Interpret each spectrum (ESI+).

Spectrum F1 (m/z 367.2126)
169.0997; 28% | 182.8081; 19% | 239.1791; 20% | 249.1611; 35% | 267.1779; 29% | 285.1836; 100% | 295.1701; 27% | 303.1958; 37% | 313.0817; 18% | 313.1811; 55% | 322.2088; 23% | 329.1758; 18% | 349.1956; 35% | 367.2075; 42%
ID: Losses from the precursor: 3 H2O to 313.1811, CH2O2 + H2O to 303.1958. Fragments with one fitting formula: 169.0997 C13H13+. tR 1.2 min.

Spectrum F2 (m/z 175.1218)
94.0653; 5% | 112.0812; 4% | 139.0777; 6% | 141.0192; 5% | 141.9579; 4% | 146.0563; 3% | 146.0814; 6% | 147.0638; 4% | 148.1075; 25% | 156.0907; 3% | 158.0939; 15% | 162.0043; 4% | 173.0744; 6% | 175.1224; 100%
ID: The ion is C11H15N2+. A better scan would help confirm this. tR 1.2 min.

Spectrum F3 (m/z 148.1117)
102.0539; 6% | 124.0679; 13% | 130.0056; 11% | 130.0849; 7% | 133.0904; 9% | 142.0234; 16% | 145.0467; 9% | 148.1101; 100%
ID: Tentative composition C10H14N+. tR 1.3 min.

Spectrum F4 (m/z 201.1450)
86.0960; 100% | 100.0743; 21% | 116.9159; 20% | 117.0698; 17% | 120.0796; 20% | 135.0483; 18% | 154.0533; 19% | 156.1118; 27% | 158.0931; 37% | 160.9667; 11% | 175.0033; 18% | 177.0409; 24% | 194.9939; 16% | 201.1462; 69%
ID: Fragments with one fitting formula: 156.1118 C7H14N3O+. tR 2.1 min.

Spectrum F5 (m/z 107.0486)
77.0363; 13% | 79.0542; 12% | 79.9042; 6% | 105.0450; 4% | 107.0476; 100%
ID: Tentative composition C7H7O+. This ion alone may not settle the call. tR 2.1 min.

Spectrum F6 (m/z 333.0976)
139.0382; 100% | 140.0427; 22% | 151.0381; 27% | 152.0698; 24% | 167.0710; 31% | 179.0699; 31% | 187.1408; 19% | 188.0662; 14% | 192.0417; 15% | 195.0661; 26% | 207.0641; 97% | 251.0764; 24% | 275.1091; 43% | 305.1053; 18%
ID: Fragments with one fitting formula: 152.0698 C8H10NO2+, 139.0382 C7H7O3+. tR 2.2 min.

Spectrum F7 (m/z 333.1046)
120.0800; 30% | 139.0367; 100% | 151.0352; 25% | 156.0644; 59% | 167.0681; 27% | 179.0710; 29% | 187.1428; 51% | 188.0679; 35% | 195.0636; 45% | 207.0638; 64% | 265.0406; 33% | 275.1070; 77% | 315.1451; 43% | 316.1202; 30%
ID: Losses from the precursor: C5H8 to 265.0406. Fragments with one fitting formula: 120.0800 C8H10N+. Possible markers: 120.0800 (phenylalanine immonium). tR 2.2 min.

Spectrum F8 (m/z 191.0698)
112.0477; 5% | 115.0776; 5% | 119.0707; 5% | 130.9971; 10% | 131.1163; 4% | 136.0794; 4% | 149.0586; 100% "C9H9O2+ (loss of C2H2O)" | 150.0442; 5% | 150.0630; 5% | 162.0636; 5% | 163.0160; 5% | 163.0724; 33% | 175.0477; 6% | 182.0840; 6%
ID: Tentative composition C11H11O3+. tR 2.2 min.

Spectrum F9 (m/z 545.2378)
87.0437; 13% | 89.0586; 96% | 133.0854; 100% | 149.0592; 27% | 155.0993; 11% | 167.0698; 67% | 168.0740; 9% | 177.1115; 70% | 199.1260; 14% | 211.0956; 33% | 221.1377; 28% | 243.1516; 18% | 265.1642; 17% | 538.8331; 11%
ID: Fragments with one fitting formula: 167.0698 C9H11O3+, 133.0854 C6H13O3+, 89.0586 C4H9O2+, 87.0437 C4H7O2+. Possible markers: 133.0854 (polyethylene glycol unit), 89.0586 (polyethylene glycol unit). tR 3.5 min.

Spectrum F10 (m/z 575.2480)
121.0639; 3% | 123.0434; 3% | 137.0583; 2% | 149.0589; 29% "C9H9O2+" | 150.0611; 4% | 167.0696; 100% "C9H11O3+" | 168.0726; 10% | 193.0854; 6% "C11H13O3+" | 211.0952; 51% "C11H15O4+" | 212.0989; 6% | 377.1600; 3% | 409.1841; 5% "C21H29O8+"
ID: Tentative composition C30H39O11+. tR 3.6 min.

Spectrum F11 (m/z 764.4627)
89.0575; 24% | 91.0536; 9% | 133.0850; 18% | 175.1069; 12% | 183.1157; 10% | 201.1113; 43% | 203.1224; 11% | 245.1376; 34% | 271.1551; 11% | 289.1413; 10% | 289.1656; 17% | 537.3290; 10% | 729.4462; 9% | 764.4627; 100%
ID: Fragments with one fitting formula: 133.0850 C6H13O3+, 91.0536 C7H7+. Possible markers: 133.0850 (polyethylene glycol unit), 91.0536 (benzyl or tropylium). tR 3.8 min.

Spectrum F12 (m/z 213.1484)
81.0673; 9% | 89.0582; 9% | 93.0659; 17% | 95.0842; 34% "C7H11+" | 97.0654; 16% | 107.0885; 11% | 109.0986; 25% | 119.0835; 9% | 135.1143; 32% | 136.1169; 11% | 153.1274; 100% "C10H17O+ (loss of C2H4O2)" | 160.1184; 11% | 175.1166; 9% | 186.0984; 11%
ID: [M+H]+ of C12H20O3; best candidate, uncertain: Dihydrojasmonic Acid, CCCCCC1C(=O)CCC1CC(=O)O. A better scan would help confirm this. tR 4.3 min.
Ranked candidates for C12H20O3 [M+H]+: Dihydrojasmonic Acid, CCCCCC1C(=O)CCC1CC(=O)O: 0.52 | 2-hexyl-3,3a,6,6a-tetrahydro-2H-furo[3,2-b]furan-5-one, CCCCCCC1CC2OC(=O)CC2O1: 0.06 | not listed: 0.42

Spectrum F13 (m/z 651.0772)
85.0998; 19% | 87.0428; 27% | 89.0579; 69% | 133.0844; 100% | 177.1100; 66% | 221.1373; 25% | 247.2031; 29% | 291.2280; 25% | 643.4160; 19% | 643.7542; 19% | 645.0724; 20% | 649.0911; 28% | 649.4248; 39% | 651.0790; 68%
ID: No annotation. tR 6.1 min.

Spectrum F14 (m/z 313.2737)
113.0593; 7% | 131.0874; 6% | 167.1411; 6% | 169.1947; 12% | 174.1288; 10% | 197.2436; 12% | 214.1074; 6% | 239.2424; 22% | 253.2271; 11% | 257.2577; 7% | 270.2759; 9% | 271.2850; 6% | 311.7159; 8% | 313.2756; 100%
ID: Fragments with one fitting formula: 169.1947 C12H25+, 113.0593 C6H9O2+. tR 8.9 min.

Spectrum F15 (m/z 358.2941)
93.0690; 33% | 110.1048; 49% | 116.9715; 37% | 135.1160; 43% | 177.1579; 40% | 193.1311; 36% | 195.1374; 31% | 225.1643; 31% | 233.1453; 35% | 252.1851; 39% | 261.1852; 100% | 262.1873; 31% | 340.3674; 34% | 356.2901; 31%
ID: Fragments with one fitting formula: 135.1160 C10H15+, 93.0690 C7H9+. tR 10.4 min.

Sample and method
Source: Homo sapiens
Acquired on: maXis impact HD
Preparation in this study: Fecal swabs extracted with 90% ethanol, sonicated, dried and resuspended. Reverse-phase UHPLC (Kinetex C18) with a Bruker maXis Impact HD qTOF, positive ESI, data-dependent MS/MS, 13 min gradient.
Material: stool (fecal swab)
Method: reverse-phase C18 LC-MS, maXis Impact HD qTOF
Extract: 90% ethanol-water
Dataset: American Gut Phase 1 - Metabolomics
Tags: human, stool, fecal, metabolome
Repository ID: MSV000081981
